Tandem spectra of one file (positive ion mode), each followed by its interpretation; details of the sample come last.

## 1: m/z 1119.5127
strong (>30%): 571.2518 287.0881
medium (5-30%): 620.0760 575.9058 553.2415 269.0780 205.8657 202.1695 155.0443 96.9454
Composition C58H80NaO20+; not identified further. Some main peaks are unassigned, so the spectrum may be mixed. Retention time: 5.8 min.

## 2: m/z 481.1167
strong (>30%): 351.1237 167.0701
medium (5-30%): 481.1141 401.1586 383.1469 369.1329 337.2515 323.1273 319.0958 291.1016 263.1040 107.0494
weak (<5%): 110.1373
Ion formula probably C22H25O10S+. This scan alone may not settle the call. Retention time: 6.2 min.
Assigned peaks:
  107.0494: C7H7O+
  167.0701: C9H11O3+
  291.1016: C19H15O3+
  319.0958: C20H15O4+
  323.1273: C20H19O4+
  351.1237: C21H19O5+
  369.1329: C21H21O6+
  401.1586: C22H25O7+ (loss of SO3)
  481.1141: C22H25O10S+ (precursor)

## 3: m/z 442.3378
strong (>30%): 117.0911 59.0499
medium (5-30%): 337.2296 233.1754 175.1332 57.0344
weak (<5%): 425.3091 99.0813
[M+NH4]+ of C21H44O8, probably PPG (7), CC(O)COC(C)COC(C)COC(C)COC(C)COC(C)COC(C)CO. Class: Organooxygen compounds. Retention time: 6.2 min.
Structure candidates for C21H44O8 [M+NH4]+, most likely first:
  PPG (7), CC(O)COC(C)COC(C)COC(C)COC(C)COC(C)COC(C)CO (0.86)
  CC(O)COCC(C)OCC(C)OCC(C)OCC(C)OCC(C)OCC(C)O (0.03)
  none of these (0.11)
Assigned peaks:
  57.0344: C3H5O+
  59.0499: C3H7O+
  99.0813: C6H11O+
  117.0911: C6H13O2+
  175.1332: C9H19O3+
  233.1754: C12H25O4+
  425.3091: C21H45O8+ (loss of NH3)

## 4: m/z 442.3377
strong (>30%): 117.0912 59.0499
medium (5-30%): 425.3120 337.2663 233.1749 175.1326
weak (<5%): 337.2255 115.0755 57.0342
[M+NH4]+ of C21H44O8, probably PPG (7), CC(O)COC(C)COC(C)COC(C)COC(C)COC(C)COC(C)CO. Class: Organooxygen compounds. Retention time: 6.2 min.
Structure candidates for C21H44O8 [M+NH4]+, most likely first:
  PPG (7), CC(O)COC(C)COC(C)COC(C)COC(C)COC(C)COC(C)CO (0.85)
  CC(O)COCC(C)OCC(C)OCC(C)OCC(C)OCC(C)OCC(C)O (0.03)
  none of these (0.12)
Assigned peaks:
  57.0342: C3H5O+
  59.0499: C3H7O+
  117.0912: C6H13O2+
  175.1326: C9H19O3+
  233.1749: C12H25O4+
  425.3120: C21H45O8+ (loss of NH3)

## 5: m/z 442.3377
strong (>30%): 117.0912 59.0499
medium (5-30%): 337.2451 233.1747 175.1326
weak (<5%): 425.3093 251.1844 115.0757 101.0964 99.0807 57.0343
[M+NH4]+ of C21H44O8, probably PPG (7), CC(O)COC(C)COC(C)COC(C)COC(C)COC(C)COC(C)CO. Class: Organooxygen compounds. Retention time: 6.2 min.
Structure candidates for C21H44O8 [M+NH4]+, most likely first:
  PPG (7), CC(O)COC(C)COC(C)COC(C)COC(C)COC(C)COC(C)CO (0.86)
  CC(O)COCC(C)OCC(C)OCC(C)OCC(C)OCC(C)OCC(C)O (0.03)
  none of these (0.11)
Assigned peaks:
  57.0343: C3H5O+
  59.0499: C3H7O+
  115.0757: C6H11O2+
  117.0912: C6H13O2+
  175.1326: C9H19O3+
  233.1747: C12H25O4+

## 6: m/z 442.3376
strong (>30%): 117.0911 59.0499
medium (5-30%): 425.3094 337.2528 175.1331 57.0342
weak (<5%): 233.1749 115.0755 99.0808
[M+NH4]+ of C21H44O8, probably PPG (7), CC(O)COC(C)COC(C)COC(C)COC(C)COC(C)COC(C)CO. Class: Organooxygen compounds. Retention time: 6.2 min.
Structure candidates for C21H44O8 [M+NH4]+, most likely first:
  PPG (7), CC(O)COC(C)COC(C)COC(C)COC(C)COC(C)COC(C)CO (0.86)
  CC(O)COCC(C)OCC(C)OCC(C)OCC(C)OCC(C)OCC(C)O (0.03)
  none of these (0.11)
Assigned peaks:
  57.0342: C3H5O+
  59.0499: C3H7O+
  117.0911: C6H13O2+
  175.1331: C9H19O3+
  425.3094: C21H45O8+ (loss of NH3)

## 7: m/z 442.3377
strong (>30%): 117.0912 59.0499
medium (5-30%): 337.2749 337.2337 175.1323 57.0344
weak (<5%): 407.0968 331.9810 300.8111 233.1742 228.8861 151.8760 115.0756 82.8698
[M+NH4]+ of C21H44O8, probably PPG (7), CC(O)COC(C)COC(C)COC(C)COC(C)COC(C)COC(C)CO. Class: Organooxygen compounds. Retention time: 6.2 min.
Structure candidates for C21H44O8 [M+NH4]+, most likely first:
  PPG (7), CC(O)COC(C)COC(C)COC(C)COC(C)COC(C)COC(C)CO (0.84)
  CC(O)COCC(C)OCC(C)OCC(C)OCC(C)OCC(C)OCC(C)O (0.03)
  none of these (0.13)
Assigned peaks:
  57.0344: C3H5O+
  59.0499: C3H7O+
  117.0912: C6H13O2+
  175.1323: C9H19O3+
  233.1742: C12H25O4+

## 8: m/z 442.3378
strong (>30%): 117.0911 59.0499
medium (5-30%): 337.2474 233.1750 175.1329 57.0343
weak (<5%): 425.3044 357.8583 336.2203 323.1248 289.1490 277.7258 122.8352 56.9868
[M+NH4]+ of C21H44O8, probably PPG (7), CC(O)COC(C)COC(C)COC(C)COC(C)COC(C)COC(C)CO. Class: Organooxygen compounds. Retention time: 6.2 min.
Structure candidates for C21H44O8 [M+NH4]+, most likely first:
  PPG (7), CC(O)COC(C)COC(C)COC(C)COC(C)COC(C)COC(C)CO (0.84)
  CC(O)COCC(C)OCC(C)OCC(C)OCC(C)OCC(C)OCC(C)O (0.03)
  none of these (0.13)
Assigned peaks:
  57.0343: C3H5O+
  59.0499: C3H7O+
  117.0911: C6H13O2+
  175.1329: C9H19O3+
  233.1750: C12H25O4+

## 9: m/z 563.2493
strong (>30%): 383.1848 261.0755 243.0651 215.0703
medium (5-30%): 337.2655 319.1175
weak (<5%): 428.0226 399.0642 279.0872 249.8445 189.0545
Ion formula probably C29H39O11+. Retention time: 6.5 min.
Assigned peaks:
  215.0703: C13H11O3+
  243.0651: C14H11O4+
  261.0755: C14H13O5+
  279.0872: C14H15O6+
  319.1175: C17H19O6+
  383.1848: C23H27O5+

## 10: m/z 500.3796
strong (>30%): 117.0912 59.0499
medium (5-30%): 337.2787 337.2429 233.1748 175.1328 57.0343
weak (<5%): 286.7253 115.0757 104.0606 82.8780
[M+NH4]+ of C24H50O9, probably PPG (8), CC(O)COC(C)COC(C)COC(C)COC(C)COC(C)COC(C)COC(C)CO. Class: Organooxygen compounds. Retention time: 6.6 min.
Structure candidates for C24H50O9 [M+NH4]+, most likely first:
  PPG (8), CC(O)COC(C)COC(C)COC(C)COC(C)COC(C)COC(C)COC(C)CO (0.72)
  CC(O)COC(C)COC(C)COC(C)COCC(C)OCC(C)OCC(C)OCC(C)O (0.06)
  none of these (0.22)
Assigned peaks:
  57.0343: C3H5O+
  59.0499: C3H7O+
  115.0757: C6H11O2+
  117.0912: C6H13O2+
  175.1328: C9H19O3+
  233.1748: C12H25O4+

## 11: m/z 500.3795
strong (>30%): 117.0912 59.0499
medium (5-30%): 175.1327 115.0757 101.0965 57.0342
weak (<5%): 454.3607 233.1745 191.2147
[M+NH4]+ of C24H50O9, probably PPG (8), CC(O)COC(C)COC(C)COC(C)COC(C)COC(C)COC(C)COC(C)CO. Class: Organooxygen compounds. Retention time: 6.6 min.
Structure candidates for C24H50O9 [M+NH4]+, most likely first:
  PPG (8), CC(O)COC(C)COC(C)COC(C)COC(C)COC(C)COC(C)COC(C)CO (0.72)
  CC(O)COC(C)COC(C)COC(C)COCC(C)OCC(C)OCC(C)OCC(C)O (0.06)
  none of these (0.22)
Assigned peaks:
  57.0342: C3H5O+
  59.0499: C3H7O+
  101.0965: C6H13O+
  115.0757: C6H11O2+
  117.0912: C6H13O2+
  175.1327: C9H19O3+
  233.1745: C12H25O4+

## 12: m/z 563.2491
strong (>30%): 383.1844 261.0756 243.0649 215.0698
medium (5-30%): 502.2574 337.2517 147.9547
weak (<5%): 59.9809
Ion formula probably C29H39O11+. Retention time: 6.6 min.
Assigned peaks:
  215.0698: C13H11O3+
  243.0649: C14H11O4+
  261.0756: C14H13O5+
  337.2517: C24H33O+
  383.1844: C23H27O5+

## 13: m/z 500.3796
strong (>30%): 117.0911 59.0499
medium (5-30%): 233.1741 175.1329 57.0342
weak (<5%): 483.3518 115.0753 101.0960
[M+NH4]+ of C24H50O9, probably PPG (8), CC(O)COC(C)COC(C)COC(C)COC(C)COC(C)COC(C)COC(C)CO. Retention time: 6.7 min.
Structure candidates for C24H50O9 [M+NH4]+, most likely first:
  PPG (8), CC(O)COC(C)COC(C)COC(C)COC(C)COC(C)COC(C)COC(C)CO (0.72)
  CC(O)COC(C)COC(C)COC(C)COCC(C)OCC(C)OCC(C)OCC(C)O (0.06)
  none of these (0.22)
Assigned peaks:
  57.0342: C3H5O+
  59.0499: C3H7O+
  115.0753: C6H11O2+
  117.0911: C6H13O2+
  175.1329: C9H19O3+
  233.1741: C12H25O4+
  483.3518: C24H51O9+ (loss of NH3)

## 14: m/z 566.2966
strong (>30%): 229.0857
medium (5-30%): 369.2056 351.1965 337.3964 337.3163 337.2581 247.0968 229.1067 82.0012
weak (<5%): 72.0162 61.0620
Ion formula probably C29H44NO10+. Retention time: 6.7 min.
Structure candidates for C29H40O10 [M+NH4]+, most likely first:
  6'-hydroxycalactin, CC12CCC3C(CCC4CC5OC6OC(CO)CC(O)C6(O)OC5CC43C=O)C1(O)CCC2C1=CC(=O)OC1 (0.19)
  none of these (0.81)
Assigned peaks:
  229.0857: C14H13O3+
  229.1067: C11H17O5+
  247.0968: C14H15O4+
  337.2581: C17H37O6+
  369.2056: C23H29O4+

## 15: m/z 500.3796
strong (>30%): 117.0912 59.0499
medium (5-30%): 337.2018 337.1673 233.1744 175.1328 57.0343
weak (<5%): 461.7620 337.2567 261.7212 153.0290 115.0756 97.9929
[M+NH4]+ of C24H50O9, probably PPG (8), CC(O)COC(C)COC(C)COC(C)COC(C)COC(C)COC(C)COC(C)CO. Class: Organooxygen compounds. Retention time: 6.7 min.
Structure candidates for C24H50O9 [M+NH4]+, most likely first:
  PPG (8), CC(O)COC(C)COC(C)COC(C)COC(C)COC(C)COC(C)COC(C)CO (0.71)
  CC(O)COC(C)COC(C)COC(C)COCC(C)OCC(C)OCC(C)OCC(C)O (0.06)
  none of these (0.23)
Assigned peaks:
  57.0343: C3H5O+
  59.0499: C3H7O+
  117.0912: C6H13O2+
  175.1328: C9H19O3+
  233.1744: C12H25O4+

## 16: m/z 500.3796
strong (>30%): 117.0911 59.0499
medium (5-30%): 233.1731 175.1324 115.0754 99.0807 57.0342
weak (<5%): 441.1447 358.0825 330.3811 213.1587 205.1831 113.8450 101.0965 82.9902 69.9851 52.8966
[M+NH4]+ of C24H50O9, probably PPG (8), CC(O)COC(C)COC(C)COC(C)COC(C)COC(C)COC(C)COC(C)CO. Class: Organooxygen compounds. Retention time: 6.7 min.
Structure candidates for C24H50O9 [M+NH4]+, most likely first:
  PPG (8), CC(O)COC(C)COC(C)COC(C)COC(C)COC(C)COC(C)COC(C)CO (0.72)
  CC(O)COC(C)COC(C)COC(C)COCC(C)OCC(C)OCC(C)OCC(C)O (0.06)
  none of these (0.22)
Assigned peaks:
  57.0342: C3H5O+
  59.0499: C3H7O+
  99.0807: C6H11O+
  115.0754: C6H11O2+
  117.0911: C6H13O2+
  175.1324: C9H19O3+

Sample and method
Organism: Peperomia obtusifolia
Mass spectrometer: Orbitrap Fusion
Study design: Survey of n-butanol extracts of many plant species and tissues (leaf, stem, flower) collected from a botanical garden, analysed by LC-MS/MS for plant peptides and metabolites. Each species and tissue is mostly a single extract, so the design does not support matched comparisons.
Material: stem
Setting: botanical garden, adult live plants
Dataset: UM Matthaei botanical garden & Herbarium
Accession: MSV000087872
